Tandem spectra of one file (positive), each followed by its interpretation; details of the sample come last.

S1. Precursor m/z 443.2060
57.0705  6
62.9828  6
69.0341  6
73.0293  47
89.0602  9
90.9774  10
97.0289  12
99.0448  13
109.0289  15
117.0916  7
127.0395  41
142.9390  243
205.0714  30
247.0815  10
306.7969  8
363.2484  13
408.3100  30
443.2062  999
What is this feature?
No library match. No confident formula. Low-mass fragments fit 127.0395 C6H7O3+, 109.0289 C6H5O2+, 99.0448 C5H7O2+, 73.0293 C3H5O2+. Eluted at 22.6 min.

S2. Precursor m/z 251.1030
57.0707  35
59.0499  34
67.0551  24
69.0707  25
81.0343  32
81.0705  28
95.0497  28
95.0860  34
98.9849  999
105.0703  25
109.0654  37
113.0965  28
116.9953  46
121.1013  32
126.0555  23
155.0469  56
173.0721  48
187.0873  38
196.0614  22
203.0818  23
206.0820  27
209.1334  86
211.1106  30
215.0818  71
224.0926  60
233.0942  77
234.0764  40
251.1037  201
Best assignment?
Tentative composition C12H15N2O4+. Much of the strong signal is not assigned to this ion. Eluted at 22.7 min.

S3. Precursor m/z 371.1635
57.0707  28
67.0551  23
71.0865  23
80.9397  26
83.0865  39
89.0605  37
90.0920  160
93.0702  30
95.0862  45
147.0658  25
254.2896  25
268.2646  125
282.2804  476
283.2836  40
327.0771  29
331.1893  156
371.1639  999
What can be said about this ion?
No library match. No confident formula. Low-mass fragments fit 147.0658 C6H11O4+, 95.0862 C7H11+, 93.0702 C7H9+, 90.0920 C4H12NO+, 89.0605 C4H9O2+. Eluted at 22.7 min.

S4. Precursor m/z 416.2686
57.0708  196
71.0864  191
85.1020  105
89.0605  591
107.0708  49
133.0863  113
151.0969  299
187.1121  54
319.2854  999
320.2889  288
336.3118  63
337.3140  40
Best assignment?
[M+NH4]+ of C18H38O7S; a weak lead is 2-[2-(2-dodecoxyethoxy)ethoxy]ethyl hydrogen sulfate, CCCCCCCCCCCCOCCOCCOCCOS(=O)(=O)O or something close to it. Eluted at 22.6 min.
Candidates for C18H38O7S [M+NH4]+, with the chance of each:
  2-[2-(2-dodecoxyethoxy)ethoxy]ethyl hydrogen sulfate, CCCCCCCCCCCCOCCOCCOCCOS(=O)(=O)O 0.68
  other 0.32

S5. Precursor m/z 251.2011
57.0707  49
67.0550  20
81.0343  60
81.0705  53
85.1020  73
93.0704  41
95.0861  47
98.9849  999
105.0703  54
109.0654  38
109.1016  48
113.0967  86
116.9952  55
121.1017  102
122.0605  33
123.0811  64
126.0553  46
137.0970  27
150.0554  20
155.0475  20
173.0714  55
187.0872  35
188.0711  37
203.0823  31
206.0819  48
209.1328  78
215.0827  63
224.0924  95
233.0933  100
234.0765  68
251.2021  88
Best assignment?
Tentative composition C16H27O2+. Another ion of the same compound would help confirm this. Much of the strong signal is not assigned to this ion. Eluted at 22.6 min.

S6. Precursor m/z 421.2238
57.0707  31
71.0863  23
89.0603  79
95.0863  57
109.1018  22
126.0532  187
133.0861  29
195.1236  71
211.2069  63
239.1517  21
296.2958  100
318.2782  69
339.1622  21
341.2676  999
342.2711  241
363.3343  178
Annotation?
[M+Na]+ of C18H38O7S; a weak lead is 2-[2-(2-dodecoxyethoxy)ethoxy]ethyl hydrogen sulfate, CCCCCCCCCCCCOCCOCCOCCOS(=O)(=O)O or something close to it. Eluted at 22.7 min.
Candidates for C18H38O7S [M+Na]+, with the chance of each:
  2-[2-(2-dodecoxyethoxy)ethoxy]ethyl hydrogen sulfate, CCCCCCCCCCCCOCCOCCOCCOS(=O)(=O)O 0.52
  other 0.48

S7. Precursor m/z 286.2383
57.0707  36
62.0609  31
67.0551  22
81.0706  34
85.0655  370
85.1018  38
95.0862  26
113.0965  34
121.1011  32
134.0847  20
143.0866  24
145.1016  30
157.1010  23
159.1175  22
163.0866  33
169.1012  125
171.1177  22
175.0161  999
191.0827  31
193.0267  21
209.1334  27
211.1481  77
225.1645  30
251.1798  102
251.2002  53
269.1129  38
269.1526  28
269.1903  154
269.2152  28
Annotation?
Tentative composition C16H32NO3+. Much of the strong signal is not assigned to this ion. Eluted at 22.7 min.

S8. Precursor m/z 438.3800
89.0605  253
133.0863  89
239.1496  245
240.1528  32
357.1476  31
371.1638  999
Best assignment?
Composition C23H52NO6+; not identified further. This scan alone may not settle the call. Much of the strong signal is not assigned to this ion. Eluted at 22.7 min.

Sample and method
Source: Cyrtopodium glutiniferum
MS platform: Q Exactive Plus
Preparation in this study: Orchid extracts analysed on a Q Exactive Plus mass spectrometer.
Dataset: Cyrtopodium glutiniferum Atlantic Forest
